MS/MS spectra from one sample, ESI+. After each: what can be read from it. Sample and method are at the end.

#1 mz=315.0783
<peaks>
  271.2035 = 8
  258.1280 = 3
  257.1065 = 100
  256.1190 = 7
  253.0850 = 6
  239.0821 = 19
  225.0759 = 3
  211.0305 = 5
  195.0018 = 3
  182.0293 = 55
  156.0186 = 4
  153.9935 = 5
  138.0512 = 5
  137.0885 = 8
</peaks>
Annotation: Best ion formula, uncertain: C10H16N2NaO8+. This scan alone may not settle the call. Much of the strong signal is not assigned to this ion. Observed at 130 s.

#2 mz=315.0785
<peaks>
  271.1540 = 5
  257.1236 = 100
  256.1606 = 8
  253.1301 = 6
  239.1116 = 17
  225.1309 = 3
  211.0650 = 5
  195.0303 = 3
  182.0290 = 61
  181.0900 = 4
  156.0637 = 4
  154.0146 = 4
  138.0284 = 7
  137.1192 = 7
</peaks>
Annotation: Best ion formula, uncertain: C10H16N2NaO8+. This scan alone may not settle the call. Much of the strong signal is not assigned to this ion. Observed at 131 s.

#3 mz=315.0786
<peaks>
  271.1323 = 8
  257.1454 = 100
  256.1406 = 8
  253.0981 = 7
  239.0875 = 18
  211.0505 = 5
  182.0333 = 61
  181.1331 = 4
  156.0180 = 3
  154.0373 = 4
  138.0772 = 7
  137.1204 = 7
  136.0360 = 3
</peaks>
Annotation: Best ion formula, uncertain: C10H16N2NaO8+. This scan alone may not settle the call. Much of the strong signal is not assigned to this ion. Observed at 132 s.

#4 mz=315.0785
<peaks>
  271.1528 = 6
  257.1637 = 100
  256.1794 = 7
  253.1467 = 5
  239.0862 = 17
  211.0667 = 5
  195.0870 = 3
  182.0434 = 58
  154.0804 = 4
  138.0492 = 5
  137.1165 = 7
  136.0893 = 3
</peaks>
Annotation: Best ion formula, uncertain: C10H16N2NaO8+. This scan alone may not settle the call. Much of the strong signal is not assigned to this ion. Observed at 133 s.

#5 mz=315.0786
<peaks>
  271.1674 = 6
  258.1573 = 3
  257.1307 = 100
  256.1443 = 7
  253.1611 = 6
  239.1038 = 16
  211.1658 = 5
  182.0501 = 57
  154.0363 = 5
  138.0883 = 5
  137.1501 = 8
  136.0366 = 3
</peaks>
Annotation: Best ion formula, uncertain: C10H16N2NaO8+. This scan alone may not settle the call. Much of the strong signal is not assigned to this ion. Observed at 134 s.

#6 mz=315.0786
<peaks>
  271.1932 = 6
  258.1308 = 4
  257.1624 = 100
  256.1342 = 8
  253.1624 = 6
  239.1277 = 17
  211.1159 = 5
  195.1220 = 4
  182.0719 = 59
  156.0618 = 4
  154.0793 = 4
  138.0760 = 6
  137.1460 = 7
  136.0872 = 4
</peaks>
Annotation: Best ion formula, uncertain: C10H16N2NaO8+. This scan alone may not settle the call. Much of the strong signal is not assigned to this ion. Observed at 135 s.

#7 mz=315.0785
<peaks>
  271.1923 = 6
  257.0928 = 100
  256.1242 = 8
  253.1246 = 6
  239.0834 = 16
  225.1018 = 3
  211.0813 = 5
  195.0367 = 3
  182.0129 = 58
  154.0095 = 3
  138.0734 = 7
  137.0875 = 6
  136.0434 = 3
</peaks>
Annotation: Best ion formula, uncertain: C10H16N2NaO8+. This scan alone may not settle the call. Much of the strong signal is not assigned to this ion. Observed at 136 s.

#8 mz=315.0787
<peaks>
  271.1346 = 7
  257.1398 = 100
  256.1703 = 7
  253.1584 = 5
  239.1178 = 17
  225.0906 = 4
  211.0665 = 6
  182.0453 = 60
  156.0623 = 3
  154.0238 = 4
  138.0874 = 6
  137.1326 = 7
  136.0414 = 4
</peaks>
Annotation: Best ion formula, uncertain: C10H16N2NaO8+. This scan alone may not settle the call. Much of the strong signal is not assigned to this ion. Observed at 136 s.

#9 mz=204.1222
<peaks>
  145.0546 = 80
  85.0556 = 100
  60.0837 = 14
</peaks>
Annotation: Best ion formula, uncertain: C9H18NO4+. This scan alone may not settle the call. Much of the strong signal is not assigned to this ion. Observed at 137 s.

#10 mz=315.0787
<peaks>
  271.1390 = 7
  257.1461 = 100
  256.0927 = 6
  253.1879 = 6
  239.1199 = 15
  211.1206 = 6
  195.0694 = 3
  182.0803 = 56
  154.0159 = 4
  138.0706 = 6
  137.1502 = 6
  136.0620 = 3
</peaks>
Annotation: Best ion formula, uncertain: C10H16N2NaO8+. This scan alone may not settle the call. Much of the strong signal is not assigned to this ion. Observed at 137 s.

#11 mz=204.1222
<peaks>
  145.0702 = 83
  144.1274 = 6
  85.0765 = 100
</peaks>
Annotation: Best ion formula, uncertain: C9H18NO4+. This scan alone may not settle the call. Much of the strong signal is not assigned to this ion. Observed at 137 s.

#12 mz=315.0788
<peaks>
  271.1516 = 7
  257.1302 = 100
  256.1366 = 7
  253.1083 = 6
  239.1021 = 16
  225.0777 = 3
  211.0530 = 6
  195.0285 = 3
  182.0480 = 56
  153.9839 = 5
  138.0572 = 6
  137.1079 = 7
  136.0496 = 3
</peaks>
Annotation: Best ion formula, uncertain: C10H16N2NaO8+. This scan alone may not settle the call. Much of the strong signal is not assigned to this ion. Observed at 138 s.

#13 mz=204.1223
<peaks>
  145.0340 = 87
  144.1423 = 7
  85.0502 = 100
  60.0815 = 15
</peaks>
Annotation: Composition C9H18NO4+; not identified further. This scan alone may not settle the call. Observed at 138 s.

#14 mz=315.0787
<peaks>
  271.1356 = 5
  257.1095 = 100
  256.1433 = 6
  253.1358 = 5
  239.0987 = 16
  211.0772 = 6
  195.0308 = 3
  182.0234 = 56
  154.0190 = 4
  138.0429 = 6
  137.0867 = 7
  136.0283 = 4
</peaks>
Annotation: Composition C10H16N2NaO8+; not identified further. This scan alone may not settle the call. Much of the strong signal is not assigned to this ion. Observed at 139 s.

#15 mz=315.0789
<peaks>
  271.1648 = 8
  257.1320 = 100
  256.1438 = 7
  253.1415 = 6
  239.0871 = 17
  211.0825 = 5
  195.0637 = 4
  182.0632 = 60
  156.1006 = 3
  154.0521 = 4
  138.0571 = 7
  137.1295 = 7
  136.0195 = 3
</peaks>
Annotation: Best ion formula, uncertain: C10H16N2NaO8+. This scan alone may not settle the call. Much of the strong signal is not assigned to this ion. Observed at 140 s.

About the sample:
Organism or sample type: Homo sapiens
Instrument: LTQ Orbitrap Velos (Thermo Scientific)
Material: maternal plasma
Dataset: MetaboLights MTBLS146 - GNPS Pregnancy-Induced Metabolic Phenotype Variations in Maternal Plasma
Tags: Homo sapiens
